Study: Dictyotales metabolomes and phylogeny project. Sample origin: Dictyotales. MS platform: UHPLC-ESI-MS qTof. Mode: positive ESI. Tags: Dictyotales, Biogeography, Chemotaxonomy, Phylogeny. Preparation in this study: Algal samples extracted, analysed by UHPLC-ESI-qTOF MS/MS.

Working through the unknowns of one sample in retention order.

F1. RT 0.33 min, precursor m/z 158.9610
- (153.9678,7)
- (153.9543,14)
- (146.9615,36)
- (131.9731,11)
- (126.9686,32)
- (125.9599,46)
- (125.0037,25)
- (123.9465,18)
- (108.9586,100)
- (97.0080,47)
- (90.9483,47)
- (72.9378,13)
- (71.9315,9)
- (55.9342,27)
Likely inorganic or metal-containing ion. Confidence 0.80.

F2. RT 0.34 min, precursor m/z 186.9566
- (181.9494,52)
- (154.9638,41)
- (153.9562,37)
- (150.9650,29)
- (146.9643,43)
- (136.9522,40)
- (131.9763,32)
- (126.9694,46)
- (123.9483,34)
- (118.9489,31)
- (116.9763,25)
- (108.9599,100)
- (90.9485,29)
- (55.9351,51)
Likely inorganic or metal-containing ion. Confidence 0.65.

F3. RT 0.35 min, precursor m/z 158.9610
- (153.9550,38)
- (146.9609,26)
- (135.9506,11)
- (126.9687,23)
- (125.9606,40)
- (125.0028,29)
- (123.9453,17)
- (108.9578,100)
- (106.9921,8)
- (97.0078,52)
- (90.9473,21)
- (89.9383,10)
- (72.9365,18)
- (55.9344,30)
Likely inorganic or metal-containing ion. Confidence 0.80.

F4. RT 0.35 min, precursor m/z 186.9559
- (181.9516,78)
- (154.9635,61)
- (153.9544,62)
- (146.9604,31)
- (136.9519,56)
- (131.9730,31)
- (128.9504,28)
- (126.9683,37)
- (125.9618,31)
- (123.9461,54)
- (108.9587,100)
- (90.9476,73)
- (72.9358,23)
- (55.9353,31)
Likely inorganic or metal-containing ion. Confidence 0.65.

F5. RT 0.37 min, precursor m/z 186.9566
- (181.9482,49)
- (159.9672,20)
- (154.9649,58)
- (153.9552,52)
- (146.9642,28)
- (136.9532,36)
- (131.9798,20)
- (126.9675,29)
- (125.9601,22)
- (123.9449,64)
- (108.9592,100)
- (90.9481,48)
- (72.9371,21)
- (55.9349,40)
Likely inorganic or metal-containing ion. Confidence 0.80.

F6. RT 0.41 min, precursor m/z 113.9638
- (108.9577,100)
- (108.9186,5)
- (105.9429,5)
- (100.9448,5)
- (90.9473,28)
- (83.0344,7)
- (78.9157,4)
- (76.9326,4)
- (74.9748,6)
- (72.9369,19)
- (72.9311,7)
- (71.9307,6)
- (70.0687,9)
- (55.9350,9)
Likely inorganic or metal-containing ion. Confidence 0.80.

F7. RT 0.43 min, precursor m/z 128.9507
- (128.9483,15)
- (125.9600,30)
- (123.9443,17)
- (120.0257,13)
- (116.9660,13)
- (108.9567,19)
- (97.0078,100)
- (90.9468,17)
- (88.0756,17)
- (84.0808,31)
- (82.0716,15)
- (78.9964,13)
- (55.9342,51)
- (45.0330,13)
No confident match or formula.

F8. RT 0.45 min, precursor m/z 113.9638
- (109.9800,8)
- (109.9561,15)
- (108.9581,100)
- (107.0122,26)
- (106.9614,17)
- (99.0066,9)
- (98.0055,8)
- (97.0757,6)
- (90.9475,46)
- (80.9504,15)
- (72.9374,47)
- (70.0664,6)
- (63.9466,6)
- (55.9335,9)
Likely inorganic or metal-containing ion. Confidence 0.80.

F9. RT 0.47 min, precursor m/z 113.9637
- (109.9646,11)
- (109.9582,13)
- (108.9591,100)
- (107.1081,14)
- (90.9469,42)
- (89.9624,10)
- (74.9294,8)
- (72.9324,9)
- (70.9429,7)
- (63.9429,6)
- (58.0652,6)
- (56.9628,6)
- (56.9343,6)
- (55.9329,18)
Likely inorganic or metal-containing ion. Confidence 0.80.

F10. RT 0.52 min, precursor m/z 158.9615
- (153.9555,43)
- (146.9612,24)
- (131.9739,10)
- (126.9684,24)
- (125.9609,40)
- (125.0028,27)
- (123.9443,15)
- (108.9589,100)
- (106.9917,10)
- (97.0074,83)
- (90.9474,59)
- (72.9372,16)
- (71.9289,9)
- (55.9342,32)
Likely inorganic or metal-containing ion. Confidence 0.80.

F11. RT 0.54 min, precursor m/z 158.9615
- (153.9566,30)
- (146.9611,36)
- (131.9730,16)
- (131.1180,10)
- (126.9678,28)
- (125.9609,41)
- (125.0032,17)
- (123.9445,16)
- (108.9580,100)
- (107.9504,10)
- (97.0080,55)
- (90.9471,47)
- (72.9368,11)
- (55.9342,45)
Likely inorganic or metal-containing ion. Confidence 0.80.

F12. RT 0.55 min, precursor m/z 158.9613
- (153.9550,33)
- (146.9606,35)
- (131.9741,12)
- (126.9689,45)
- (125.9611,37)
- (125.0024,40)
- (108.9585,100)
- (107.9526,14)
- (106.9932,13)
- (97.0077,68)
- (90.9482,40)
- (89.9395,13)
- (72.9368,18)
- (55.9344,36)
Likely inorganic or metal-containing ion. Confidence 0.80.

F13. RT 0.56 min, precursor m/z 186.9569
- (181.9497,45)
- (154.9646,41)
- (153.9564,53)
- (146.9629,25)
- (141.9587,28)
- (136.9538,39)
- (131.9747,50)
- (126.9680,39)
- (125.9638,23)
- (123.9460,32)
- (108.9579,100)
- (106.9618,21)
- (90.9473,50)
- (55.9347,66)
Likely inorganic or metal-containing ion. Confidence 0.80.

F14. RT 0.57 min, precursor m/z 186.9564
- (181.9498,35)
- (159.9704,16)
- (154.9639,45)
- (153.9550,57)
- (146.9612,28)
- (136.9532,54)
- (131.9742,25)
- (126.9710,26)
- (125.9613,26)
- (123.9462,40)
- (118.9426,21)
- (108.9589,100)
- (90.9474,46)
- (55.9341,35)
Likely inorganic or metal-containing ion. Confidence 0.80.

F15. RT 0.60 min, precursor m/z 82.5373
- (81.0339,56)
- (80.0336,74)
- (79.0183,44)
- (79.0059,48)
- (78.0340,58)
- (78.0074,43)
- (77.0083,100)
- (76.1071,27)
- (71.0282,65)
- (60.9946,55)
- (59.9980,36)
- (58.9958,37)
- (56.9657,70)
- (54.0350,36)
Not annotated.
